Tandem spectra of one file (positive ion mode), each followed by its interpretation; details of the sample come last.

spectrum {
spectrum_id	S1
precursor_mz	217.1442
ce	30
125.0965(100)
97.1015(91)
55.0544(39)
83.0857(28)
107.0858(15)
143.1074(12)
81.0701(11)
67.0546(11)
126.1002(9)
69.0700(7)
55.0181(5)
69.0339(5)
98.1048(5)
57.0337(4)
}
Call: A weak lead: MG 8:0;O, C11H22O5, [M+H-H2O]+. Estimated probability 0.77. It comes off at 4.2 min.
Annotated peaks: 143.1074 C8H15O2+ loss of C3H6O2 | 125.0965 C8H13O+ loss of C3H8O3 | 107.0858 C8H11+ | 97.1015 C7H13+ | 83.0857 C6H11+ | 81.0701 C6H9+ | 69.0700 C5H9+ | 69.0339 C4H5O+ | 67.0546 C5H7+ | 57.0337 C3H5O+ | 55.0544 C4H7+ | 55.0181 C3H3O+

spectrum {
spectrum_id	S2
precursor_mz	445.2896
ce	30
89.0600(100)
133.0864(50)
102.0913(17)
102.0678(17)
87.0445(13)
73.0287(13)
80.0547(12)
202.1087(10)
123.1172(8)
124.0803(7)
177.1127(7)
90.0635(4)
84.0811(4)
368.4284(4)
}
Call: Reads as multiply charged ion. Another ion of the same compound would help confirm this. Estimated probability 0.90. It comes off at 4.2 min.

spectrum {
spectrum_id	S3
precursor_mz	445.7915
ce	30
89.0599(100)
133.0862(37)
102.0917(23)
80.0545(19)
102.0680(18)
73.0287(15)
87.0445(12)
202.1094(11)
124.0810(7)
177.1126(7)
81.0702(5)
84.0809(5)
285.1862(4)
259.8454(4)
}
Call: Fragments with one fitting formula: 133.0862 C6H13O3+, 102.0917 C5H12NO+, 89.0599 C4H9O2+, 87.0445 C4H7O2+, 81.0702 C6H9+, 73.0287 C3H5O2+. Often a marker: 133.0862 (polyethylene glycol unit), 89.0599 (polyethylene glycol unit); isomers are possible. The spectrum may be mixed. It comes off at 4.2 min.

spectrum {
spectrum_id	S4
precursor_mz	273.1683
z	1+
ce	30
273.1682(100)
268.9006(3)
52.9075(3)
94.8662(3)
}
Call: The ion is C12H26NaO5+. Another ion of the same compound would help confirm this. It comes off at 4.2 min.

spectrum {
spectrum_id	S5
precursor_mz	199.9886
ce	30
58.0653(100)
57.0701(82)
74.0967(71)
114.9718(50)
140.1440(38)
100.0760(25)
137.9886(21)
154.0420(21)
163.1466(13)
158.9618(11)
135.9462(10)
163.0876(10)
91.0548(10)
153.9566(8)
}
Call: Reads as iron adduct ion (FeC5H8N2O3+). A better scan would help confirm this. Estimated probability 0.93. The spectrum may be mixed. It comes off at 4.2 min.

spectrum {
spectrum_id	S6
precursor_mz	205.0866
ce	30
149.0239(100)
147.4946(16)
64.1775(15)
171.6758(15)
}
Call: The ion is C12H13O3+. A better scan would help confirm this. Estimated probability 0.98. It comes off at 4.2 min.
Annotated peaks: 149.0239 C8H5O3+ loss of C4H8
Structure candidates for C12H14O4 [M+H-H2O]+, most likely first: 30% Monobutyl phthalate, CCCCOC(=O)c1ccccc1C(=O)O | 70% none of these

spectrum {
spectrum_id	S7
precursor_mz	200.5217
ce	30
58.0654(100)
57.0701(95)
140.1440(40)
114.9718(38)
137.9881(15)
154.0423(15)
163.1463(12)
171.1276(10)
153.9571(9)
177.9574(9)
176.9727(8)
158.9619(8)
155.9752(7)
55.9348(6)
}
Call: Not annotated. The spectrum may be mixed. It comes off at 4.2 min.

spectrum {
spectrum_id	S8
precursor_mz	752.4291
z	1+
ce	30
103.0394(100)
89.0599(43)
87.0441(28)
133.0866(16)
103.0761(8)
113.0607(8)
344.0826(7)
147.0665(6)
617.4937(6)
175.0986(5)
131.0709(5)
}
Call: Tentative composition C32H66NO18+. Class: Carboxylic acids and derivatives. Estimated probability 0.68. It comes off at 4.3 min.
Annotated peaks: 344.0826 C10H18NO12+ | 147.0665 C6H11O4+ | 133.0866 C6H13O3+ | 131.0709 C6H11O3+ | 113.0607 C6H9O2+ | 103.0761 C5H11O2+ | 103.0394 C4H7O3+ | 89.0599 C4H9O2+ | 87.0441 C4H7O2+
Structure candidates for C32H62O18 [M+NH4]+, most likely first: 7% COC(=O)CCOCCOCCOCCOCCOCCOCCOCCOCCOCCOCCOCCOCCOCCOCC(=O)O (in silico) | 5% COC(=O)COCCOCCOCCOCCOCCOCCOCCOCCOCCOCCOCCOCCOCCOCC(=O)OC | 4% CC(=O)OCCOCCOCCOCCOCCOCCOCCOCCOCCOCCOCCOCCOCCOCCOCC(=O)O (in silico) | 84% none of these

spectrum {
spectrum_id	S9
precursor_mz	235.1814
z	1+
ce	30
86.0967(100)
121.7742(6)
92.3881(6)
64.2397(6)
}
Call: C14H23N2O+; most likely C14H22N2O as [M+H]+. No structure assigned. A better scan would help confirm this. Estimated probability 0.92. It comes off at 4.3 min.
Annotated peaks: 86.0967 C5H12N+

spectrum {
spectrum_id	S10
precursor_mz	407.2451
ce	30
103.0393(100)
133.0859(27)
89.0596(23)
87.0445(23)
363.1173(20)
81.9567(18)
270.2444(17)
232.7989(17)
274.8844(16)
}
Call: Fragments with one fitting formula: 133.0859 C6H13O3+, 103.0393 C4H7O3+, 89.0596 C4H9O2+, 87.0445 C4H7O2+. Often a marker: 133.0859 (polyethylene glycol unit), 89.0596 (polyethylene glycol unit); isomers are possible. Ranked ion formulas (unconfirmed): C23H35O6+ (54% of fragment height). It comes off at 4.3 min.

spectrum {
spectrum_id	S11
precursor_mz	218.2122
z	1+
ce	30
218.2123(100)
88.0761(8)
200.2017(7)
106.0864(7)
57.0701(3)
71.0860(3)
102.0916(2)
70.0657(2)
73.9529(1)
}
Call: Tentatively 2-[2-hydroxyethyl(octyl)amino]ethanol, CCCCCCCCN(CCO)CCO (C12H27NO2, [M+H]+). Class: Organonitrogen compounds. Estimated probability 0.59. It comes off at 4.3 min.
Annotated peaks: 218.2123 C12H28NO2+ (precursor) | 200.2017 C12H26NO+ loss of H2O | 106.0864 C4H12NO2+ | 102.0916 C5H12NO+ | 88.0761 C4H10NO+ | 71.0860 C5H11+ | 70.0657 C4H8N+ | 57.0701 C4H9+
Structure candidates, most likely first: 59% 2-[2-hydroxyethyl(octyl)amino]ethanol, CCCCCCCCN(CCO)CCO as [M+H]+ | 7% Dodecanoic acid, CCCCCCCCCCCC(=O)O as [M+NH4]+ | 34% none of these

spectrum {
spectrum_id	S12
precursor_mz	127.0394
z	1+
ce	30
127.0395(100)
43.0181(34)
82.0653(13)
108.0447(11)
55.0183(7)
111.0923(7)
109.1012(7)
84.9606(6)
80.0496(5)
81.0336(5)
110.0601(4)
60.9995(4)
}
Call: The ion is C6H7O3+. It comes off at 4.3 min.

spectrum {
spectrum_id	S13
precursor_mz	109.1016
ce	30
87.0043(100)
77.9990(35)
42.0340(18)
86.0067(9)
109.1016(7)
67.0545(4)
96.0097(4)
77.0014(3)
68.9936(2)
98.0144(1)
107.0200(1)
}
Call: Tentative composition C8H13+. May be an in-source fragment. Much of the strong signal is not assigned to this ion. It comes off at 4.3 min.

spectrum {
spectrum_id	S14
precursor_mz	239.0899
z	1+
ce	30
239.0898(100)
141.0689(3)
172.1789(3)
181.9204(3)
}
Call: The ion is C10H16NaO5+. Another ion of the same compound would help confirm this. It comes off at 4.3 min.

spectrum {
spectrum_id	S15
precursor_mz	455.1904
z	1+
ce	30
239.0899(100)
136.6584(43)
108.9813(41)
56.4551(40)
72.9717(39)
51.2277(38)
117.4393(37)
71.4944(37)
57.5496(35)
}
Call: The ion is C20H32NaO10+. Another ion of the same compound would help confirm this. Much of the strong signal is not assigned to this ion. It comes off at 4.3 min.

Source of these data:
Acquired on: Thermo Orbitrap Exploris 120
Study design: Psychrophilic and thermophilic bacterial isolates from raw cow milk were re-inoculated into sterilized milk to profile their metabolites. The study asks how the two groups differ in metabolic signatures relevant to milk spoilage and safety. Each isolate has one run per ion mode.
Group: thermophile
Method: positive ion mode
Treatment: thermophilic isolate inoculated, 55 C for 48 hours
Strain: isolate FR1
Material: sterilized milk culture
Title: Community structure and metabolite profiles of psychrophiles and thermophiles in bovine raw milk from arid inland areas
